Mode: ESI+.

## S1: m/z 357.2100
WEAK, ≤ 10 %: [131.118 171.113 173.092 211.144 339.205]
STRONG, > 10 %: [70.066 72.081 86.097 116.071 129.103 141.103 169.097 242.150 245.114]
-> By mass alone: 173.092 C7H13N2O3+, 141.103 C7H13N2O+, 131.118 C6H15N2O+, 129.103 C6H13N2O+, 116.071 C5H10NO2+, 86.097 C5H12N+, 72.081 C4H10N+, 70.066 C4H8N+. Formula: undetermined. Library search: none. Eluted at 0.9 min.

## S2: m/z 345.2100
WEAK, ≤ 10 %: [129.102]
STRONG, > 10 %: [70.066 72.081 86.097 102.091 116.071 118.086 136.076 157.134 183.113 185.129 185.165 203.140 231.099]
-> By mass alone: 157.134 C8H17N2O+, 136.076 C8H10NO+, 118.086 C5H12NO2+, 116.071 C5H10NO2+, 86.097 C5H12N+, 72.081 C4H10N+, 70.066 C4H8N+. Formula: undetermined. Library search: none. Eluted at 0.7 min.

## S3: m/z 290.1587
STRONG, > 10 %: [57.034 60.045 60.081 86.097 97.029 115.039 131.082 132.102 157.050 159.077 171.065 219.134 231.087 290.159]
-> Losses from the precursor: C3H9N to 231.087. By mass alone: 132.102 C6H14NO2+, 131.082 C5H11N2O2+, 115.039 C5H7O3+, 86.097 C5H12N+, 60.081 C3H10N+, 60.045 C2H6NO+, 57.034 C3H5O+. Formula: undetermined. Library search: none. Eluted at 0.9 min.

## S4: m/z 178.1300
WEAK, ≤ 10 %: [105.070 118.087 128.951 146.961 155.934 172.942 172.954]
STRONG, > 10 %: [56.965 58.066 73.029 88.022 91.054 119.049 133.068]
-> Formula: undetermined. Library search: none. Eluted at 1.3 min.

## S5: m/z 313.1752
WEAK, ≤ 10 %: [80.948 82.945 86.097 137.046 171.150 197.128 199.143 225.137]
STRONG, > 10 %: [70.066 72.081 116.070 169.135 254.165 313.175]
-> Best ion formula, uncertain: C15H25N2O5+. (p = 0.78). Eluted at 0.8 min.
Peak formulas, by exact mass: 70.066 C4H8N+; 72.081 C4H10N+; 86.097 C5H12N+; 116.070 C5H10NO2+; 171.150 C9H19N2O+; 197.128 C10H17N2O2+; 199.143 C10H19N2O2+; 225.137 C12H19NO3+•; 313.175 C15H25N2O5+ (precursor)
Ranked candidates for C15H24N2O5 [M+H]+: CC(C)(C)OC(=O)N1CCCC1C(=O)N1CCCC1C(=O)O (16%); CC(C)C(=O)C(=O)NC(C(=O)N1CCCC1C(=O)O)C(C)C (in silico) (4%); other (80%)

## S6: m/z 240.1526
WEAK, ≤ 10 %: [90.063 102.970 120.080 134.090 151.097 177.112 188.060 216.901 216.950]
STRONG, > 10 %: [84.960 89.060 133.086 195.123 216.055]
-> Tentatively pentaethylene glycol, OCCOCCOCCOCCOCCO or a related isomer (C10H22O6, [M+H]+). What was isolated is the M+1 isotope of that ion. (p = 0.51). Eluted at 1.0 min.

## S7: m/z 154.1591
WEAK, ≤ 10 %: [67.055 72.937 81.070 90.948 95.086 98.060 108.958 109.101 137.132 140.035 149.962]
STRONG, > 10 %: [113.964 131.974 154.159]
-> Best ion formula, uncertain: C10H20N+. Eluted at 1.5 min.

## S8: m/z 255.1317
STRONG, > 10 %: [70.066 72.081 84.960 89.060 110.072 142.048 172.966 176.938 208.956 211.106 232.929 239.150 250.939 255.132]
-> Best ion formula, uncertain: C10H20N2NaO4+. A better scan would help confirm this. Eluted at 0.6 min.

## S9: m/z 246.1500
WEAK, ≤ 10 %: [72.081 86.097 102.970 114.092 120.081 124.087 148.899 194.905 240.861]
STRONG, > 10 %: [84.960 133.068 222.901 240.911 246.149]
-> By mass alone: 120.081 C8H10N+, 114.092 C6H12NO+, 86.097 C5H12N+, 72.081 C4H10N+. Formula: undetermined. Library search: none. Eluted at 1.1 min.

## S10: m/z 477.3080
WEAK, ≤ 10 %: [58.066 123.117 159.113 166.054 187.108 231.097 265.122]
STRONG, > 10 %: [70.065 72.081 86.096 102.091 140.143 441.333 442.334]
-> Losses from the precursor: HCl to 441.333. By mass alone: 140.143 C9H18N+, 123.117 C9H15+, 86.096 C5H12N+, 72.081 C4H10N+, 70.065 C4H8N+. Formula: undetermined. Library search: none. Eluted at 1.6 min.

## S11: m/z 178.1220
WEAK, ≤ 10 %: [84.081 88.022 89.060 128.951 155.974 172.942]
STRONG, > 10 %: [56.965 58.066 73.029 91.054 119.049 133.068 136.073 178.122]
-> The ion is C11H16NO+. A better scan would help confirm this. Eluted at 1.0 min.

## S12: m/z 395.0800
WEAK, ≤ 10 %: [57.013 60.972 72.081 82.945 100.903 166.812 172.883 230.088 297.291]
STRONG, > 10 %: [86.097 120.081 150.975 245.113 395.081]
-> By mass alone: 120.081 C8H10N+, 86.097 C5H12N+, 72.081 C4H10N+. Formula: undetermined. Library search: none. Eluted at 1.1 min.

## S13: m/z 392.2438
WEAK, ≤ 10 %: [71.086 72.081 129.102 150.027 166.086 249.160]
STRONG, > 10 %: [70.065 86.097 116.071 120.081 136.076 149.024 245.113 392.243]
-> By mass alone: 120.081 C8H10N+, 116.071 C5H10NO2+, 86.097 C5H12N+, 72.081 C4H10N+, 71.086 C5H11+, 70.065 C4H8N+. Formula: undetermined. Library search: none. Eluted at 1.6 min.

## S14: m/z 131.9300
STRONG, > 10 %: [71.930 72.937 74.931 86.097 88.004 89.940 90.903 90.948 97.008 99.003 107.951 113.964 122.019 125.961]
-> Likely iron adduct ion: FeC2H3NCl+. (p = 0.97). Eluted at 0.9 min.

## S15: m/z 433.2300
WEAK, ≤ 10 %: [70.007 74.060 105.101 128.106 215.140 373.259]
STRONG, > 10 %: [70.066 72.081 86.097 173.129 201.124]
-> Best ion formula, uncertain: C18H33N4O8+. (p = 0.57). Eluted at 1.3 min.
Peak formulas, by exact mass: 70.066 C4H8N+; 72.081 C4H10N+; 74.060 C3H8NO+; 86.097 C5H12N+; 128.106 C7H14NO+; 173.129 C8H17N2O2+; 201.124 C9H17N2O3+; 215.140 C10H19N2O3+

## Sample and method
Source given for the study: environmental samples
Mass spectrometer: Q Exactive
Preparation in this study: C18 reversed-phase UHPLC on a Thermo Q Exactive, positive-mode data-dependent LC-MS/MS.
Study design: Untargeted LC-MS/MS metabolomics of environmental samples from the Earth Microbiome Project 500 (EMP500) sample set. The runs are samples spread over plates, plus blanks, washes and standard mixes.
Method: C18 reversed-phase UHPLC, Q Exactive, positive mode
Title: EMP 500 Metabolomics
Repository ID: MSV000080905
